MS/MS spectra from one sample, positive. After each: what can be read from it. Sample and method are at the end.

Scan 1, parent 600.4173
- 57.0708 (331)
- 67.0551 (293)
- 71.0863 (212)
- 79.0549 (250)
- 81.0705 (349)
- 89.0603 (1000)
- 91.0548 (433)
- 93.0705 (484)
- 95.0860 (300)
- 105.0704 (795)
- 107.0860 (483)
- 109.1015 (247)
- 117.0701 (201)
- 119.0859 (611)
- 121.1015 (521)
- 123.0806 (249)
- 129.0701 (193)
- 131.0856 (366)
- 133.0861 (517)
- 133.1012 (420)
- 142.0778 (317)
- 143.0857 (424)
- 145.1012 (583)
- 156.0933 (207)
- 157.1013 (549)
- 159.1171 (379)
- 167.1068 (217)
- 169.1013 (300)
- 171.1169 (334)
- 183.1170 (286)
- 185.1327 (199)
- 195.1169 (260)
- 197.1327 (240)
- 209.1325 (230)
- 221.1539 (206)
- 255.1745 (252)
Small ions: 171.1169 C13H15+, 169.1013 C13H13+, 159.1171 C12H15+, 157.1013 C12H13+, 145.1012 C11H13+, 143.0857 C11H11+, 133.1012 C10H13+, 133.0861 C6H13O3+, 131.0856 C10H11+, 129.0701 C10H9+, 123.0806 C8H11O+, 121.1015 C9H13+, 119.0859 C9H11+, 117.0701 C9H9+, 109.1015 C8H13+, 107.0860 C8H11+, 105.0704 C8H9+, 95.0860 C7H11+, 93.0705 C7H9+, 91.0548 C7H7+, 89.0603 C4H9O2+, 81.0705 C6H9+, 79.0549 C6H7+. Possible markers: 133.0861 (polyethylene glycol unit), 91.0548 (benzyl or tropylium), 89.0603 (polyethylene glycol unit). Formula: undetermined. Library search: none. Collision energy 27.5.

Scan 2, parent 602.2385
- 67.0549 (37)
- 70.0660 (59)
- 79.0549 (76) (C6H7+)
- 81.0707 (74) (C6H9+)
- 91.0548 (53) (C7H7+)
- 93.0703 (51) (C7H9+)
- 95.0495 (47) (C6H7O+)
- 95.0863 (47) (C7H11+)
- 105.0703 (142) (C8H9+)
- 107.0497 (602) (C7H7O+)
- 115.0546 (40) (C9H7+)
- 119.0854 (48) (C9H11+)
- 122.0364 (51)
- 123.0443 (107) (C7H7O2+)
- 131.0489 (53) (C9H7O+)
- 133.0650 (84) (C9H9O+)
- 137.0598 (687) (C8H9O2+)
- 146.0365 (65)
- 161.0598 (733) (C10H9O2+)
- 163.0750 (49) (C10H11O2+)
- 200.2010 (45)
- 235.1329 (46) (C14H19O3+)
- 241.0867 (166) (C15H13O3+)
- 279.1018 (182) (C18H15O3+)
- 311.1063 (118)
- 312.1129 (91)
- 327.1011 (67)
- 328.1096 (112) (C22H16O3+•)
- 339.1006 (73)
- 340.1104 (39)
- 343.1313 (136)
- 355.0961 (46)
- 356.1034 (68)
- 371.1281 (1000) (C24H19O4+)
- 372.1336 (87)
- 403.1537 (940)
Tentative composition C34H36NO9+. (p = 0.64). Collision energy 27.5.

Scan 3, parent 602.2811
- 78.0472 (26)
- 79.0550 (32)
- 103.0546 (26)
- 105.0702 (49) (C8H9+)
- 107.0495 (95) (C7H7O+)
- 123.0445 (52) (C7H7O2+)
- 131.0494 (68) (C9H7O+)
- 133.0651 (49) (C9H9O+)
- 137.0601 (22)
- 145.0650 (29)
- 151.0755 (33)
- 152.0468 (23)
- 161.0601 (69) (C10H9O2+)
- 163.0756 (118) (C10H11O2+)
- 167.0704 (1000) (C9H11O3+)
- 177.0912 (23)
- 179.0704 (21)
- 181.0868 (38)
- 187.0758 (30)
- 193.0862 (142) (C11H13O3+)
- 219.1014 (28)
- 233.1176 (28)
- 237.1124 (24)
- 355.1540 (105)
- 387.1805 (101)
- 405.1912 (221) (C22H29O7+)
[M+NH4]+ of C28H40O13; a weak lead is COc1cc(CC(CO)C(COC2OC(CO)C(O)C(O)C2O)Cc2cc(OC)c(O)c(OC)c2)cc(OC)c1O or something close to it. Likely class: Lignan glycosides. (p = 0.51). Collision energy 27.5.
Possible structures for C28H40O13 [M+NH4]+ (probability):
- COc1cc(CC(CO)C(COC2OC(CO)C(O)C(O)C2O)Cc2cc(OC)c(O)c(OC)c2)cc(OC)c1O, p=23%
- COCC(Cc1cc(OC)c(O)c(OC)c1)C(COC1OC(CO)C(O)C(O)C1O)Cc1cc(O)c(O)c(OC)c1, p=4%
- COc1cc(CC(CO)C(CO)Cc2cc(OC)c(OC3OC(CO)C(O)C(O)C3O)c(OC)c2)cc(OC)c1O, p=3%
- none of these, p=70%

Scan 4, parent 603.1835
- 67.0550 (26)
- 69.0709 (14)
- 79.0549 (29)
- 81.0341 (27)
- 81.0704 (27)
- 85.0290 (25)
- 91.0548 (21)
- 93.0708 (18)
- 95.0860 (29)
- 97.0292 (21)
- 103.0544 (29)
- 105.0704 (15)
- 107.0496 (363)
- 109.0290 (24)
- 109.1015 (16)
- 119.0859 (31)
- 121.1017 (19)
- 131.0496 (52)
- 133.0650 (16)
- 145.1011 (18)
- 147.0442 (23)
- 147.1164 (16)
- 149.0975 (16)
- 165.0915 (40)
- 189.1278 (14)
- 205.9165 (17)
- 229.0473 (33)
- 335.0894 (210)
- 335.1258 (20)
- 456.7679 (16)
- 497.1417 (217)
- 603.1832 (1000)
Small ions: 121.1017 C9H13+, 119.0859 C9H11+, 109.0290 C6H5O2+, 107.0496 C7H7O+, 103.0544 C8H7+, 97.0292 C5H5O2+, 95.0860 C7H11+, 91.0548 C7H7+, 85.0290 C4H5O2+, 81.0704 C6H9+, 81.0341 C5H5O+, 79.0549 C6H7+. Formula: undetermined. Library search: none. Collision energy 27.5.

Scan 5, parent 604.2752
- 67.0550 (56) (C5H7+)
- 69.0707 (52) (C5H9+)
- 79.0549 (74) (C6H7+)
- 81.0706 (92) (C6H9+)
- 86.0606 (57) (C4H8NO+)
- 93.0706 (128) (C7H9+)
- 95.0861 (99) (C7H11+)
- 103.0549 (58) (C8H7+)
- 105.0701 (72) (C8H9+)
- 107.0496 (1000) (C7H7O+)
- 107.0860 (95) (C8H11+)
- 109.0652 (83) (C7H9O+)
- 116.1075 (52) (C6H14NO+)
- 121.0651 (154) (C8H9O+)
- 131.0494 (104) (C9H7O+)
- 133.1013 (48) (C10H13+)
- 135.0803 (54) (C9H11O+)
- 145.1020 (45) (C11H13+)
- 147.1169 (138) (C11H15+)
- 157.1013 (59) (C12H13+)
- 171.1171 (54) (C13H15+)
- 175.1120 (59) (C12H15O+)
- 189.1273 (107) (C13H17O+)
- 193.1226 (63) (C12H17O2+)
- 199.1113 (89)
- 207.1379 (58) (C13H19O2+)
- 212.1643 (95) (C12H22NO2+)
- 217.1223 (246) (C14H17O2+)
- 235.1327 (409) (C14H19O3+)
- 253.1436 (654) (C14H21O4+)
- 255.1012 (75)
- 271.1529 (97)
- 339.1436 (63)
- 357.1545 (182) (C17H25O8+)
- 374.2153 (52)
- 375.1638 (53)
Tentative composition C31H42NO11+. (p = 0.84). Collision energy 27.5.

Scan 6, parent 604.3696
- 55.0551 (62) (C4H7+)
- 67.0551 (42) (C5H7+)
- 69.0343 (71) (C4H5O+)
- 69.0707 (168) (C5H9+)
- 72.0815 (40) (C4H10N+)
- 79.0551 (42) (C6H7+)
- 81.0706 (83) (C6H9+)
- 83.0863 (58) (C6H11+)
- 85.0290 (56) (C4H5O2+)
- 86.0607 (309) (C4H8NO+)
- 93.0704 (73) (C7H9+)
- 95.0862 (53) (C7H11+)
- 96.0814 (56) (C6H10N+)
- 97.0654 (49) (C6H9O+)
- 98.0970 (115) (C6H12N+)
- 107.0496 (112) (C7H7O+)
- 107.0859 (41) (C8H11+)
- 109.1016 (42) (C8H13+)
- 115.0758 (63) (C6H11O2+)
- 116.1074 (671) (C6H14NO+)
- 127.0390 (43) (C6H7O3+)
- 142.0866 (74) (C7H12NO2+)
- 149.1330 (52) (C11H17+)
- 212.1646 (257) (C12H22NO2+)
- 230.1754 (61) (C12H24NO3+)
- 231.1587 (43)
- 238.1805 (41) (C14H24NO2+)
- 256.1902 (82)
- 257.1741 (48)
- 310.2375 (131)
- 328.2484 (1000) (C18H34NO4+)
- 374.2168 (56)
- 424.3059 (49) (C24H42NO5+)
- 442.3175 (86) (C24H44NO6+)
- 490.3011 (166) (C24H44NO9+)
- 604.3641 (43) (precursor)
Tentative composition C30H54NO11+. (p = 0.76). Collision energy 27.5.

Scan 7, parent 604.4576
- 55.0187 (96) (C3H3O+)
- 55.0552 (286) (C4H7+)
- 67.0550 (323) (C5H7+)
- 69.0707 (150) (C5H9+)
- 79.0550 (388) (C6H7+)
- 81.0706 (662) (C6H9+)
- 83.0500 (122) (C5H7O+)
- 83.0863 (161) (C6H11+)
- 91.0548 (260) (C7H7+)
- 93.0705 (304) (C7H9+)
- 95.0497 (190) (C6H7O+)
- 95.0862 (194) (C7H11+)
- 97.1017 (234) (C7H13+)
- 105.0705 (185) (C8H9+)
- 107.0859 (177) (C8H11+)
- 109.1014 (144) (C8H13+)
- 111.0447 (110) (C6H7O2+)
- 117.0703 (114) (C9H9+)
- 119.0860 (246) (C9H11+)
- 121.0651 (87) (C8H9O+)
- 121.1015 (142) (C9H13+)
- 123.0809 (122) (C8H11O+)
- 125.0964 (173) (C8H13O+)
- 131.0856 (160) (C10H11+)
- 133.1013 (95) (C10H13+)
- 135.0804 (93) (C9H11O+)
- 145.1014 (161) (C11H13+)
- 147.0807 (105) (C10H11O+)
- 153.0914 (82) (C9H13O2+)
- 163.1122 (103) (C11H15O+)
- 189.1130 (151) (C9H17O4+)
- 191.1070 (86) (C12H15O2+)
- 223.1329 (84) (C13H19O3+)
- 273.1854 (239) (C18H25O2+)
- 291.1955 (1000) (C18H27O3+)
- 604.4612 (105) (precursor)
Likely formula C36H58O6 ([M+NH4]+, ion C36H62NO6+). (p = 0.81). Collision energy 27.5.

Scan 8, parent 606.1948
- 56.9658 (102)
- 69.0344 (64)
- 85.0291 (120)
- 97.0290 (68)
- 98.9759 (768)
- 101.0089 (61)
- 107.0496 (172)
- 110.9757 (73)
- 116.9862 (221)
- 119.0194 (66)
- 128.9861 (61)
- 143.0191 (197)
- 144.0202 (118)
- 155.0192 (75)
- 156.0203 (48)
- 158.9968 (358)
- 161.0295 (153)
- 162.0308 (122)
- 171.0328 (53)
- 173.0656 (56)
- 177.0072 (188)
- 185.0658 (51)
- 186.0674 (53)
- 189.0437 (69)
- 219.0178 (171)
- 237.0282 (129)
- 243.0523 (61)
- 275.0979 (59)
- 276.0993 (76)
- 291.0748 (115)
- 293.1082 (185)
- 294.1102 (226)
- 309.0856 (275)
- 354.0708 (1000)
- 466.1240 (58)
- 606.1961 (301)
Small ions: 107.0496 C7H7O+, 97.0290 C5H5O2+, 85.0291 C4H5O2+. Formula: undetermined. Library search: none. Collision energy 27.5.

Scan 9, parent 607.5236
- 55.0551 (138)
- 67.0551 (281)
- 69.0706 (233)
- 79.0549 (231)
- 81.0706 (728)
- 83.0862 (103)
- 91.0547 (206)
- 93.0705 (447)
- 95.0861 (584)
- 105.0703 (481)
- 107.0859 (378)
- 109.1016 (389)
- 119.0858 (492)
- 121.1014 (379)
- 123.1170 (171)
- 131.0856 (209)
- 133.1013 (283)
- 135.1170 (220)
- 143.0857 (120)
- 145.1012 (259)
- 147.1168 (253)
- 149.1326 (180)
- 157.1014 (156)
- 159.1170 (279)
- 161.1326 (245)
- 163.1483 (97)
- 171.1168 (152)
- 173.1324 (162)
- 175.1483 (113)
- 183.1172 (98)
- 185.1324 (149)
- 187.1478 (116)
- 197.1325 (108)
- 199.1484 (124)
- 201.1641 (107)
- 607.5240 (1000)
Ranked ion formulas (unconfirmed): C45H67+ (score 0.81, explains 95%). If C45H67+: peaks explained: 201.1641 C15H21+, 199.1484 C15H19+, 197.1325 C15H17+, 187.1478 C14H19+, 185.1324 C14H17+, 183.1172 C14H15+, 175.1483 C13H19+, 173.1324 C13H17+, 171.1168 C13H15+, 163.1483 C12H19+, 161.1326 C12H17+, 159.1170 C12H15+, 157.1014 C12H13+, 149.1326 C11H17+, 147.1168 C11H15+, 145.1012 C11H13+, 143.0857 C11H11+, 135.1170 C10H15+, 133.1013 C10H13+, 131.0856 C10H11+, 123.1170 C9H15+, 121.1014 C9H13+, 119.0858 C9H11+, 109.1016 C8H13+, 107.0859 C8H11+, 105.0703 C8H9+, 95.0861 C7H11+, 93.0705 C7H9+, 91.0547 C7H7+, 83.0862 C6H11+, 81.0706 C6H9+, 79.0549 C6H7+, 69.0706 C5H9+, 67.0551 C5H7+, 55.0551 C4H7+. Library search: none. Collision energy 27.5.

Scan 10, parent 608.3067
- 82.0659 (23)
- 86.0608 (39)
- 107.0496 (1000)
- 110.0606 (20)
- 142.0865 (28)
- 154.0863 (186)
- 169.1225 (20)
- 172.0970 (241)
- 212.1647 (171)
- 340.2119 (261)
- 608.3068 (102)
Ranked ion formulas (unconfirmed): C31H46NO11+ (score 0.80, explains 92%). If right, neutral C31H42O11, [M+NH4]+. If C31H46NO11+: peaks explained: 340.2119 C18H30NO5+, 212.1647 C12H22NO2+, 172.0970 C8H14NO3+, 154.0863 C8H12NO2+, 107.0496 C7H7O+. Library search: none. Collision energy 27.5.

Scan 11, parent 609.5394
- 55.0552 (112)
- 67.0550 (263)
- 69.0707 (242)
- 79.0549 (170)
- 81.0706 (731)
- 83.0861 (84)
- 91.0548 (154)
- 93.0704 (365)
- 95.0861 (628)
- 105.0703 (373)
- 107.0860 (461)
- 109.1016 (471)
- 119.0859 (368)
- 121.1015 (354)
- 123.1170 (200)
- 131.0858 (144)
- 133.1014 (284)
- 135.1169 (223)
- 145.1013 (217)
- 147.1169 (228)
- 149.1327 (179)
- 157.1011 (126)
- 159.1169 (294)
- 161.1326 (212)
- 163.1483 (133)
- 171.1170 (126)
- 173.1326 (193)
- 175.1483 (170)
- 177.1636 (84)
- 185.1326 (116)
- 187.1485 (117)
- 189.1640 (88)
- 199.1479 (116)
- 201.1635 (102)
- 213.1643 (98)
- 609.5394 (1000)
Ranked ion formulas (unconfirmed): C45H69+ (score 0.67, explains 91%). If C45H69+: assigned ions: 213.1643 C16H21+, 201.1635 C15H21+, 199.1479 C15H19+, 189.1640 C14H21+, 187.1485 C14H19+, 185.1326 C14H17+, 177.1636 C13H21+, 175.1483 C13H19+, 173.1326 C13H17+, 171.1170 C13H15+, 163.1483 C12H19+, 161.1326 C12H17+, 159.1169 C12H15+, 157.1011 C12H13+, 149.1327 C11H17+, 147.1169 C11H15+, 145.1013 C11H13+, 135.1169 C10H15+, 133.1014 C10H13+, 131.0858 C10H11+, 123.1170 C9H15+, 121.1015 C9H13+, 119.0859 C9H11+, 109.1016 C8H13+, 107.0860 C8H11+, 105.0703 C8H9+, 95.0861 C7H11+, 93.0704 C7H9+, 91.0548 C7H7+, 83.0861 C6H11+, 81.0706 C6H9+, 79.0549 C6H7+, 69.0707 C5H9+, 67.0550 C5H7+, 55.0552 C4H7+. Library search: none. Collision energy 27.5.

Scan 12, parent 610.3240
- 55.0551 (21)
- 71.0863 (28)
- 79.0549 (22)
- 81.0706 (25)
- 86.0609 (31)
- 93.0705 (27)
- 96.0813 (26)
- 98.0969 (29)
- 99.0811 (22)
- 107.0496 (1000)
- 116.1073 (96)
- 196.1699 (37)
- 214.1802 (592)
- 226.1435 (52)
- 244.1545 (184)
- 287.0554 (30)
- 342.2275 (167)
Small ions: 116.1073 C6H14NO+, 107.0496 C7H7O+. Formula: undetermined. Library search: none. Collision energy 27.5.

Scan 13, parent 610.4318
- 53.0394 (62) (C4H5+)
- 55.0551 (96) (C4H7+)
- 65.0394 (51) (C5H5+)
- 67.0551 (163) (C5H7+)
- 69.0707 (113) (C5H9+)
- 73.0475 (41)
- 79.0550 (250) (C6H7+)
- 81.0706 (243) (C6H9+)
- 83.0863 (27)
- 85.0290 (46) (C4H5O2+)
- 91.0546 (343) (C7H7+)
- 93.0705 (964) (C7H9+)
- 95.0498 (49) (C6H7O+)
- 95.0861 (240) (C7H11+)
- 97.0654 (50) (C6H9O+)
- 105.0703 (192) (C8H9+)
- 107.0860 (1000) (C8H11+)
- 109.1017 (79) (C8H13+)
- 117.0704 (53) (C9H9+)
- 119.0861 (90) (C9H11+)
- 121.1015 (108) (C9H13+)
- 123.1168 (51) (C9H15+)
- 131.0856 (73) (C10H11+)
- 133.1013 (80) (C10H13+)
- 135.1171 (526) (C10H15+)
- 143.0855 (31)
- 145.1014 (73) (C11H13+)
- 147.1168 (57) (C11H15+)
- 149.1328 (56) (C11H17+)
- 159.1173 (72) (C12H15+)
- 161.1326 (49) (C12H17+)
- 163.1484 (31)
- 173.1329 (47) (C13H17+)
- 275.2017 (56) (C18H27O2+)
- 287.0552 (127)
- 355.0687 (50)
Likely formula C34H56O8 ([M+NH4]+, ion C34H60NO8+). (p = 0.86). Collision energy 27.5.

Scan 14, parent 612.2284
- 107.0496 (1000) (C7H7O+)
- 147.0442 (33)
- 165.0548 (20)
[M+NH4]+ of C28H34O14; a weak lead is Shancigusin I, O=C(C=Cc1ccc(OC2OC(CO)C(O)C(O)C2O)cc1)OCc1ccc(OC2OC(CO)C(O)C(O)C2O)cc1 or something close to it. (p = 0.51). Collision energy 27.5.
Possible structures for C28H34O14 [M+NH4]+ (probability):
- Shancigusin I, O=C(C=Cc1ccc(OC2OC(CO)C(O)C(O)C2O)cc1)OCc1ccc(OC2OC(CO)C(O)C(O)C2O)cc1, p=51%
- O=C(C=Cc1ccc(OC2OC(CO)C(O)C(O)C2O)cc1)OC(OC1OC(CO)C(O)C(O)C1O)c1ccccc1, p=11%
- none of these, p=38%

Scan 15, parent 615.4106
- 55.0551 (261) (C4H7+)
- 67.0551 (309) (C5H7+)
- 69.0707 (419) (C5H9+)
- 79.0549 (253) (C6H7+)
- 81.0706 (1000) (C6H9+)
- 85.0291 (223) (C4H5O2+)
- 91.0547 (198) (C7H7+)
- 93.0704 (517) (C7H9+)
- 95.0861 (838) (C7H11+)
- 105.0703 (327) (C8H9+)
- 107.0496 (337) (C7H7O+)
- 107.0859 (452) (C8H11+)
- 109.1015 (370) (C8H13+)
- 119.0859 (396) (C9H11+)
- 121.1014 (429) (C9H13+)
- 123.0807 (414) (C8H11O+)
- 123.1173 (218) (C9H15+)
- 133.1012 (269) (C10H13+)
- 135.0804 (223) (C9H11O+)
- 135.1168 (307) (C10H15+)
- 145.1012 (176) (C11H13+)
- 147.1169 (262) (C11H15+)
- 149.1327 (225) (C11H17+)
- 157.1013 (262) (C12H13+)
- 159.1173 (216) (C12H15+)
- 161.1324 (232) (C12H17+)
- 171.1169 (182) (C13H15+)
- 175.1123 (186) (C12H15O+)
- 177.1280 (165) (C12H17O+)
- 189.1274 (271) (C13H17O+)
- 257.1907 (166) (C18H25O+)
- 381.3158 (261)
- 399.3257 (697)
- 417.3367 (658) (C27H45O3+)
- 421.0550 (230)
- 435.3467 (204)
Likely formula C33H58O10 ([M+H]+, ion C33H59O10+). (p = 0.85). Collision energy 27.5.

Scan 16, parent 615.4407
- 55.0551 (166) (C4H7+)
- 59.0501 (180) (C3H7O+)
- 67.0550 (304) (C5H7+)
- 69.0706 (171) (C5H9+)
- 79.0550 (268) (C6H7+)
- 81.0706 (436) (C6H9+)
- 85.0655 (170) (C5H9O+)
- 91.0549 (506) (C7H7+)
- 93.0704 (645) (C7H9+)
- 95.0861 (510) (C7H11+)
- 105.0704 (728) (C8H9+)
- 107.0860 (401) (C8H11+)
- 109.1014 (277) (C8H13+)
- 119.0859 (734) (C9H11+)
- 121.1014 (402) (C9H13+)
- 123.0807 (387) (C8H11O+)
- 125.0964 (165) (C8H13O+)
- 131.0856 (335) (C10H11+)
- 133.1013 (589) (C10H13+)
- 135.0806 (160) (C9H11O+)
- 135.1169 (193) (C10H15+)
- 143.0857 (226) (C11H11+)
- 145.1013 (399) (C11H13+)
- 147.1169 (210) (C11H15+)
- 151.0755 (415) (C9H11O2+)
- 157.1016 (321) (C12H13+)
- 159.1170 (242) (C12H15+)
- 163.1119 (177) (C11H15O+)
- 165.0912 (419) (C10H13O2+)
- 171.1165 (198) (C13H15+)
- 173.1327 (183) (C13H17+)
- 203.1430 (179) (C14H19O+)
- 207.1388 (172) (C13H19O2+)
- 221.1535 (898) (C14H21O2+)
- 583.4148 (237) (C40H55O3+ (CH4O lost))
- 615.4419 (1000) (precursor)
Tentative composition C41H59O4+. (p = 0.64). Collision energy 27.5.

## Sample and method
Source given for the study: Bletilla striata
Mass spectrometer: Q Exactive
Title: Reference metabolome of Bletilla striata, several tissues, redundant spectra removed
